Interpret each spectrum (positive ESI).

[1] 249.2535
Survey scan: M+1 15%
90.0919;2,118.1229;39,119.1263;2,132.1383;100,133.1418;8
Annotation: Small ions: 132.1383 C7H18NO+, 118.1229 C6H16NO+. No confident formula. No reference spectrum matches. RT 7.8 min. Energy setting: 30.

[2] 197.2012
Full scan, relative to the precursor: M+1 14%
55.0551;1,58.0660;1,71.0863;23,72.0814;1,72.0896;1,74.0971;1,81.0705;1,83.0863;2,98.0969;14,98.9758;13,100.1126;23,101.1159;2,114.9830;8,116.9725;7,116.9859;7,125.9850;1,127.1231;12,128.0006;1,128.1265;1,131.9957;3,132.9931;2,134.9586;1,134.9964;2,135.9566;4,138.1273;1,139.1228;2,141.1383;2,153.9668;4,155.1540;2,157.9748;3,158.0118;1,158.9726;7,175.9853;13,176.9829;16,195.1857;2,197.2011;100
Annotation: Tentative composition C12H25N2+. The call may need more than this one scan. RT 7.8 min. Energy setting: 30.

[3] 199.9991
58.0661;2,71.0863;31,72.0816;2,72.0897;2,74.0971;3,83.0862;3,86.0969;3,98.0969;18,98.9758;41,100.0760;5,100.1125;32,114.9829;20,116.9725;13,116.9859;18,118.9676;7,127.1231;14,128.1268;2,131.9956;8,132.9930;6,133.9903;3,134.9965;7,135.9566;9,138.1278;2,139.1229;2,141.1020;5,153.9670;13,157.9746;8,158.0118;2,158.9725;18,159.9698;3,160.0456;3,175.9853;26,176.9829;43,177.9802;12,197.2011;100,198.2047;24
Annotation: No confident formula. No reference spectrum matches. The spectrum may be mixed. RT 7.8 min. Energy setting: 30.

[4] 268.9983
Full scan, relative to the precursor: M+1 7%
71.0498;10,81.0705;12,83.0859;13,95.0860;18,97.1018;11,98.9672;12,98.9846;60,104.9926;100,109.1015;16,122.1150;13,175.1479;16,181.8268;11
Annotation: Probably not a sample metabolite as such: salt cluster ion, C6H9O6Na4+. A better scan would help confirm this. Confidence 0.95. RT 7.8 min. Energy setting: 30.

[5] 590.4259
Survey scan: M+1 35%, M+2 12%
57.0709;31 C4H9+,71.0863;46 C5H11+,81.0112;32,89.0602;100,92.0776;36,133.0859;64,254.2165;31,429.8516;29,483.3634;31
Annotation: Tentative composition C31H60NO9+. Confidence 0.57. RT 7.8 min. Energy setting: 30.
Possible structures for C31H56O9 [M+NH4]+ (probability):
- CCCCCCCCCc1ccc(OCCOCCOCCOCCOCCOCCOCCOCCO)cc1, p=45%
- other, p=55%

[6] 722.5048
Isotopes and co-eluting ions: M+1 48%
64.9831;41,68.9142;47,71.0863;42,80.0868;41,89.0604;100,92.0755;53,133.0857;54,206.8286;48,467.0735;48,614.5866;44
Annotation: Tentative composition C37H72NO12+. Some main peaks are unassigned, so the spectrum may be mixed. RT 7.8 min. Energy setting: 30.

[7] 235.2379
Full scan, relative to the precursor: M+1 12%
76.0763;2,118.1228;100 C6H16NO+,119.1262;7,132.1382;13 C7H18NO+
Annotation: Tentative composition C12H31N2O2+. The call may need more than this one scan. Confidence 0.67. RT 7.8 min. Energy setting: 30.

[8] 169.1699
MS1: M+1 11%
55.0551;2 C4H7+,56.0503;1 C3H6N+,57.0708;3 C4H9+,58.0659;1,59.0612;1 C2H7N2+,68.0502;1 C4H6N+,69.0706;1 C5H9+,70.0659;5 C4H8N+,71.0863;19 C5H11+,72.0451;3,72.0815;17 C4H10N+,73.0848;1,81.0704;1 C6H9+,83.0862;7 C6H11+,84.0814;6 C5H10N+,86.0970;21 C5H12N+,87.1004;1,89.0715;4,98.0969;2 C6H12N+,99.0922;3 C5H11N2+,100.1125;17 C6H14N+,101.1160;1,110.0965;7 C7H12N+,111.0920;16 C6H11N2+,112.0761;1,112.0956;1,112.1124;2 C7H14N+,113.1076;1 C6H13N2+,123.1170;19 C9H15+,124.1203;2,127.1230;1 C7H15N2+,141.1273;20,142.1304;2,149.0235;1,167.1540;7,169.1698;100 C10H21N2+ precursor
Annotation: Tentative composition C10H21N2+. Confidence 0.56. RT 7.8 min. Energy setting: 30.

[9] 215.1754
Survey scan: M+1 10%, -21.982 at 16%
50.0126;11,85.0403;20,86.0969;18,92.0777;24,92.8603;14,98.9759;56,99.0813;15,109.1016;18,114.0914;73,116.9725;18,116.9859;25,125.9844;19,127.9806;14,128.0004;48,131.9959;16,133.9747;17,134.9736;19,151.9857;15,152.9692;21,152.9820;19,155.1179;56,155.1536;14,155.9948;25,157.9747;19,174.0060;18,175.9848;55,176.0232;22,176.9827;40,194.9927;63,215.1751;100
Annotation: Tentative composition C11H23N2O2+. The call may need more than this one scan. Some main peaks are unassigned, so the spectrum may be mixed. RT 7.8 min. Energy setting: 30.

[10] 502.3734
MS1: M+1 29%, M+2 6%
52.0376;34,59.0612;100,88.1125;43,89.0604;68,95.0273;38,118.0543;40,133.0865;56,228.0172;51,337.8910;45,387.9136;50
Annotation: Tentative composition C27H52NO7+. A better scan would help confirm this. Some main peaks are unassigned, so the spectrum may be mixed. RT 7.8 min. Energy setting: 30.

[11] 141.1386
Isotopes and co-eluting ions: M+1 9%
55.0552;2,56.0504;8 C3H6N+,57.0708;3 C4H9+,58.0660;49 C3H8N+,59.0694;2,60.0816;2 C3H10N+,67.0549;1,70.0659;4 C4H8N+,72.0815;18 C4H10N+,83.0498;1,84.0814;12 C5H10N+,86.0970;2 C5H12N+,102.0919;2,102.1281;15 C6H16N+,124.1122;1,139.1229;4,141.1385;100 C8H17N2+ precursor
Annotation: Likely formula C8H16N2 ([M+H]+, ion C8H17N2+). Confidence 0.72. RT 7.9 min. Energy setting: 30.

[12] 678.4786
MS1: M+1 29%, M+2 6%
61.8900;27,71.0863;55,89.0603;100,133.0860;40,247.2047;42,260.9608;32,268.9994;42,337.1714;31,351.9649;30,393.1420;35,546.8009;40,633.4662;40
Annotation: Tentative composition C35H68NO11+. RT 7.9 min. Energy setting: 30.

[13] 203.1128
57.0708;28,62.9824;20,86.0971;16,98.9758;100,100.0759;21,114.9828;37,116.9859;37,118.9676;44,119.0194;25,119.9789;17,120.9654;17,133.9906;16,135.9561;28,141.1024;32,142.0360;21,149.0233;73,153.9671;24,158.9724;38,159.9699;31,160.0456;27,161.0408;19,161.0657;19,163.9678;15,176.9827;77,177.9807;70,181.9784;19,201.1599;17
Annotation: Small ions: 100.0759 C5H10NO+. No confident formula. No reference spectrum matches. The spectrum may be mixed. RT 7.9 min. Energy setting: 30.

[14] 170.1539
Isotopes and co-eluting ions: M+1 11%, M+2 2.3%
55.0552;10 C4H7+,56.0504;3 C3H6N+,57.0708;7 C4H9+,58.0660;5 C3H8N+,68.0502;2,69.0706;5 C5H9+,70.0659;13 C4H8N+,71.0500;2 C4H7O+,71.0863;56 C5H11+,72.0451;8 C3H6NO+,72.0815;47 C4H10N+,73.0848;3,81.0705;3 C6H9+,83.0862;21 C6H11+,84.0813;17 C5H10N+,85.0765;2,86.0970;56 C5H12N+,87.1002;2,89.0716;12,98.0968;5 C6H12N+,99.0923;7,100.1125;53 C6H14N+,101.1157;3,110.0968;22 C7H12N+,111.0920;43,112.1122;6 C7H14N+,113.1075;4,123.1170;50 C9H15+,124.1205;5,127.1236;3,132.1385;3 C7H18NO+,141.1273;59 C9H17O+,142.1306;8,167.1546;7,168.1580;2,170.1539;100 C10H20NO+ precursor
Annotation: Likely formula C10H19NO ([M+H]+, ion C10H20NO+). Confidence 0.84. RT 7.9 min. Energy setting: 30.

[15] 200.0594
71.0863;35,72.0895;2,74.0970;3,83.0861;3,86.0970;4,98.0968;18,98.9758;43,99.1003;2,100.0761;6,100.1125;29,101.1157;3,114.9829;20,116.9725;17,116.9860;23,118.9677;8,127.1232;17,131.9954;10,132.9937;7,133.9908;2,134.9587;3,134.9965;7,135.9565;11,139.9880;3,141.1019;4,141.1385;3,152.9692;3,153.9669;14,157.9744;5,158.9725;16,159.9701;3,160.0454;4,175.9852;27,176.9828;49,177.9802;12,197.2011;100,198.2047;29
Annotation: No confident formula. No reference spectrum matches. The spectrum may be mixed. RT 7.9 min. Energy setting: 30.

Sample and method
Organism or sample type: Homo sapiens
Instrument: Thermo Q Exactive Orbitrap
Strain: K562
Material: cultured cells
Genotype: IFITM3 overexpression
Run details: chromatography: Reversed phase; ACQUITY UPLC HSS T3 (150 x 2.1mm,1.8um); group: K562 Oe-IFITM3
Project: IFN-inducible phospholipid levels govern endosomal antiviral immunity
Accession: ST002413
